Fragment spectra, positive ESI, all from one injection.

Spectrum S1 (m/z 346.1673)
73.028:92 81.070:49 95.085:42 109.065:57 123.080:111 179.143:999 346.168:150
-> Tentative composition C16H28NO5S+. Retention 360 s.
Peak formulas, by exact mass: 346.168: precursor; 179.143: C12H19O+; 123.080: C8H11O+; 109.065: C7H9O+; 95.085: C7H11+; 81.070: C6H9+; 73.028: C3H5O2+

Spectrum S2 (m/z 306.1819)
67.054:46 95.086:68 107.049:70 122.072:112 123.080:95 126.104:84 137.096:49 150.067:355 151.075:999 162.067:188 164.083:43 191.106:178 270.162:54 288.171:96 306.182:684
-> By mass alone: 123.080 C8H11O+, 107.049 C7H7O+, 95.086 C7H11+. Ranked ion formulas (unconfirmed): C15H29ClNO3+ (100% of fragment height). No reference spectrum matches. Retention 361 s.

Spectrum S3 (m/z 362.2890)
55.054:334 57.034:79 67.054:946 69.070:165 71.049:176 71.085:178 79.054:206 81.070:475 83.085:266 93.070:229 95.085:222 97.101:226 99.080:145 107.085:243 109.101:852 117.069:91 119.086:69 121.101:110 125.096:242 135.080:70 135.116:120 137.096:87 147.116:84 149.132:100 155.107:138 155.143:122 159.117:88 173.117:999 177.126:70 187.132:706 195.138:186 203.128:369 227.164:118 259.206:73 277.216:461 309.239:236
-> Ion C19H40NO5+, likely [M+NH4]+ of C19H36O5; structure open. Retention 361 s.
Peak formulas, by exact mass: 277.216: C18H29O2+; 259.206: C18H27O+; 203.128: C10H19O4+; 195.138: C12H19O2+; 187.132: C10H19O3+; 177.126: C12H17O+; 173.117: C9H17O3+; 159.117: C12H15+; 155.143: C10H19O+; 155.107: C9H15O2+; 149.132: C11H17+; 147.116: C11H15+; 137.096: C9H13O+; 135.116: C10H15+; 135.080: C9H11O+; 125.096: C8H13O+; 121.101: C9H13+; 119.086: C9H11+; 117.069: C9H9+; 109.101: C8H13+; 107.085: C8H11+; 99.080: C6H11O+; 97.101: C7H13+; 95.085: C7H11+; 93.070: C7H9+; 83.085: C6H11+; 81.070: C6H9+; 79.054: C6H7+; 71.085: C5H11+; 71.049: C4H7O+; 69.070: C5H9+; 67.054: C5H7+; 57.034: C3H5O+; 55.054: C4H7+

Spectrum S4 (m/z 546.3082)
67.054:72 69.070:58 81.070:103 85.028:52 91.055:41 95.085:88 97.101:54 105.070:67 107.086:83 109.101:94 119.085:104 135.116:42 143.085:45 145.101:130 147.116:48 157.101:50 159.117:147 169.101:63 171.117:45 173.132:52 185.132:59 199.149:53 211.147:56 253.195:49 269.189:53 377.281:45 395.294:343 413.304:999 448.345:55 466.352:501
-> Ion formula C27H48NO8S+; adduct and structure open. Retention 363 s.

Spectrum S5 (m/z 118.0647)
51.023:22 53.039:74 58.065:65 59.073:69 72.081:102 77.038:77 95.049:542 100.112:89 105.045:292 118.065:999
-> Tentative composition C8H8N+. Retention 365 s.

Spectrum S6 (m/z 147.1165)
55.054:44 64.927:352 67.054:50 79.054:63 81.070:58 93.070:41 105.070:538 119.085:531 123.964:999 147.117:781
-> Ion formula C11H15+; adduct and structure open. Retention 366 s.

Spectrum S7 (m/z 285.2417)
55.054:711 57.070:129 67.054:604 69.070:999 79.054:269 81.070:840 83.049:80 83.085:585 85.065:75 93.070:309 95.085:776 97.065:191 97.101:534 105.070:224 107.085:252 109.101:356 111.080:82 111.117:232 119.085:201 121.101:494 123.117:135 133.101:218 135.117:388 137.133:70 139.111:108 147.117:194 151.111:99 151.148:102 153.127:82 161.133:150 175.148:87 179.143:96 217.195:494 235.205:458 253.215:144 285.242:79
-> Ion formula C17H33O3+; adduct and structure open. Likely class: Fatty Acyls. Retention 368 s.
Peak formulas, by exact mass: 285.242: precursor; 253.215: C16H29O2+; 235.205: C16H27O+; 217.195: C16H25+; 153.127: C10H17O+; 151.148: C11H19+; 151.111: C10H15O+; 147.117: C11H15+; 139.111: C9H15O+; 137.133: C10H17+; 135.117: C10H15+; 133.101: C10H13+; 123.117: C9H15+; 121.101: C9H13+; 119.085: C9H11+; 111.117: C8H15+; 111.080: C7H11O+; 109.101: C8H13+; 107.085: C8H11+; 105.070: C8H9+; 97.101: C7H13+; 97.065: C6H9O+; 95.085: C7H11+; 93.070: C7H9+; 85.065: C5H9O+; 83.085: C6H11+; 83.049: C5H7O+; 81.070: C6H9+; 79.054: C6H7+; 69.070: C5H9+; 67.054: C5H7+; 57.070: C4H9+; 55.054: C4H7+

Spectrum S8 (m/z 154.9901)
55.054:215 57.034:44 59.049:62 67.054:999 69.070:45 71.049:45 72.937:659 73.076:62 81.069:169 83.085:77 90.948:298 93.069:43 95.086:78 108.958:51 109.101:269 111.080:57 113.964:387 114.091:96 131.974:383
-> Probably not a sample metabolite as such: iron adduct ion, FeC4H7N2O+. Retention 369 s.

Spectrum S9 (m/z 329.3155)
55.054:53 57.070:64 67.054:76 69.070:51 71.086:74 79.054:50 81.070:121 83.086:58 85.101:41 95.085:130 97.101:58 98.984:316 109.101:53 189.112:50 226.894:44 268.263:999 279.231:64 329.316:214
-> [M+H]+ of C19H40N2O2; probably N,N-dimethyl-3-(tetradecanoylamino)propan-1-amine oxide, CCCCCCCCCCCCCC(=O)NCCC[N+](C)(C)[O-] or a near isomer. Likely class: Fatty Acyls. Retention 370 s.
Peak formulas, by exact mass: 329.316: precursor; 268.263: C17H34NO+; 109.101: C8H13+; 97.101: C7H13+; 95.085: C7H11+; 85.101: C6H13+; 83.086: C6H11+; 81.070: C6H9+; 79.054: C6H7+; 71.086: C5H11+; 69.070: C5H9+; 67.054: C5H7+; 57.070: C4H9+; 55.054: C4H7+
Possible structures for C19H40N2O2 [M+H]+ (probability): N,N-dimethyl-3-(tetradecanoylamino)propan-1-amine oxide, CCCCCCCCCCCCCC(=O)NCCC[N+](C)(C)[O-]: 0.74; none of these: 0.26

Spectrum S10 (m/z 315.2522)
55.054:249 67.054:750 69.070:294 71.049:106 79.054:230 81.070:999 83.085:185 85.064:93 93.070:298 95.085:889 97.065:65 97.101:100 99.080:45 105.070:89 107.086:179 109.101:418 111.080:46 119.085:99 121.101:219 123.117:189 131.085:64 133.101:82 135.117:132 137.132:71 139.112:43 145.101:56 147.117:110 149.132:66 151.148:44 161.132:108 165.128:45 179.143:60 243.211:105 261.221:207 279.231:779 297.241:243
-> Tentatively the lipid FA 18:1;O2 (C18H34O4, [M+H]+). Retention 370 s.
Peak formulas, by exact mass: 297.241: C18H33O3+; 279.231: C18H31O2+; 261.221: C18H29O+; 243.211: C18H27+; 165.128: C11H17O+; 161.132: C12H17+; 151.148: C11H19+; 149.132: C11H17+; 147.117: C11H15+; 145.101: C11H13+; 139.112: C9H15O+; 137.132: C10H17+; 135.117: C10H15+; 133.101: C10H13+; 131.085: C10H11+; 123.117: C9H15+; 121.101: C9H13+; 119.085: C9H11+; 111.080: C7H11O+; 109.101: C8H13+; 107.086: C8H11+; 105.070: C8H9+; 99.080: C6H11O+; 97.101: C7H13+; 97.065: C6H9O+; 95.085: C7H11+; 93.070: C7H9+; 85.064: C5H9O+; 83.085: C6H11+; 81.070: C6H9+; 79.054: C6H7+; 71.049: C4H7O+; 69.070: C5H9+; 67.054: C5H7+; 55.054: C4H7+

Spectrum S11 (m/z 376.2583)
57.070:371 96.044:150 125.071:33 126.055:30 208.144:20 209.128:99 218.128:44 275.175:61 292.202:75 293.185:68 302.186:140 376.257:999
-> Likely CC(C)(C)C(=O)Nc1cc(NC(=O)C(C)(C)C)cc(NC(=O)C(C)(C)C)c1 (C21H33N3O3, [M+H]+). Retention 372 s.
Peak formulas, by exact mass: 376.257: precursor; 302.186: C17H24N3O2+; 293.185: C16H25N2O3+; 292.202: C16H26N3O2+ from *Nc1cc(NC(=O)C(C)(C)C)cc(NC(=O)C(C)(C)C)c1; 275.175: C16H23N2O2+ from *c1cc(NC(=O)C(C)(C)C)cc(NC(=O)C(C)(C)C)c1; 218.128: C12H16N3O+; 209.128: C11H17N2O2+; 208.144: C11H18N3O+; 126.055: C6H8NO2+; 125.071: C6H9N2O+; 96.044: C5H6NO+; 57.070: C4H9+ from *C(C)(C)C
Possible structures for C21H33N3O3 [M+H]+ (probability): CC(C)(C)C(=O)Nc1cc(NC(=O)C(C)(C)C)cc(NC(=O)C(C)(C)C)c1: 0.73; none of these: 0.27

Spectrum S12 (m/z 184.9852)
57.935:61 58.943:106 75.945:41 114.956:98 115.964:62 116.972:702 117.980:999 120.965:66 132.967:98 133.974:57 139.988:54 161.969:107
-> Reads as inorganic or metal-containing ion. Retention 375 s.

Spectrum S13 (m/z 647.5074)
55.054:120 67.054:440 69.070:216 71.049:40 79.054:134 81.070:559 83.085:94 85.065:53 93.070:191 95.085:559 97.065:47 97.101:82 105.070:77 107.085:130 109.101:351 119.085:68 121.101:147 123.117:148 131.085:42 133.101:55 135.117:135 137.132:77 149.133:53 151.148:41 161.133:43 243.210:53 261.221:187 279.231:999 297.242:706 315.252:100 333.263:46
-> Tentative composition C36H71O9+. Another ion of the same compound would help confirm this. Retention 376 s.
Peak formulas, by exact mass: 333.263: C18H37O5+; 315.252: C18H35O4+; 297.242: C18H33O3+; 279.231: C18H31O2+; 261.221: C18H29O+; 243.210: C18H27+; 161.133: C12H17+; 151.148: C11H19+; 149.133: C11H17+; 137.132: C10H17+; 135.117: C10H15+; 133.101: C10H13+; 131.085: C10H11+; 123.117: C9H15+; 121.101: C9H13+; 119.085: C9H11+; 109.101: C8H13+; 107.085: C8H11+; 105.070: C8H9+; 97.101: C7H13+; 97.065: C6H9O+; 95.085: C7H11+; 93.070: C7H9+; 85.065: C5H9O+; 83.085: C6H11+; 81.070: C6H9+; 79.054: C6H7+; 71.049: C4H7O+; 69.070: C5H9+; 67.054: C5H7+; 55.054: C4H7+

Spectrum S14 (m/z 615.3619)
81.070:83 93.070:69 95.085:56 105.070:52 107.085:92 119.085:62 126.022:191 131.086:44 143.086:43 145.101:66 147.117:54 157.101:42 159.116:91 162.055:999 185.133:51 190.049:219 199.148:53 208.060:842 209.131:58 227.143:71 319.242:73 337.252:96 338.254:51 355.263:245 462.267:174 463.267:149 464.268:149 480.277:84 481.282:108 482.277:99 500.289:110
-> Tentative composition C34H51N2O8+. Retention 377 s.
Peak formulas, by exact mass: 500.289: C33H40O4+•; 463.267: C26H39O7+; 355.263: C24H35O2+; 338.254: C16H36NO6+; 337.252: C24H33O+; 319.242: C24H31+; 227.143: C16H19O+; 209.131: C16H17+; 208.060: C10H10NO4+; 199.148: C15H19+; 190.049: C10H8NO3+; 185.133: C14H17+; 162.055: C9H8NO2+; 159.116: C12H15+; 157.101: C12H13+; 147.117: C11H15+; 145.101: C11H13+; 143.086: C11H11+; 131.086: C10H11+; 119.085: C9H11+; 107.085: C8H11+; 105.070: C8H9+; 95.085: C7H11+; 93.070: C7H9+; 81.070: C6H9+

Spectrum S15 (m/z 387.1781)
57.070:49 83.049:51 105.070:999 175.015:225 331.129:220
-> Tentative composition C22H27O6+. Retention 378 s.
Peak formulas, by exact mass: 105.070: C8H9+; 83.049: C5H7O+; 57.070: C4H9+
Possible structures for C22H26O6 [M+H]+ (probability): Cc1ccc(C2OC3COC(c4ccc(C)cc4)OC3C(C(O)CO)O2)cc1: 0.49; none of these: 0.51

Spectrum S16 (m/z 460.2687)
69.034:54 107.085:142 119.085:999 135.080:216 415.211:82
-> Ranked ion formulas (unconfirmed): C26H38NO6+ (100% of fragment height). If C26H38NO6+: assigned ions: 415.211 C24H31O6+, 135.080 C9H11O+, 119.085 C9H11+, 107.085 C8H11+, 69.034 C4H5O+. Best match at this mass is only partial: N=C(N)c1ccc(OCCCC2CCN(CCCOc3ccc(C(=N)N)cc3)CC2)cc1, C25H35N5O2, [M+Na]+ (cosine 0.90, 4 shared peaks). Retention 378 s.

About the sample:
Sample origin: Mus musculus
Acquired on: Q Exactive
Extract: 70% methanol
Material: feces
Data set: BAAT knockout mouse metabolome
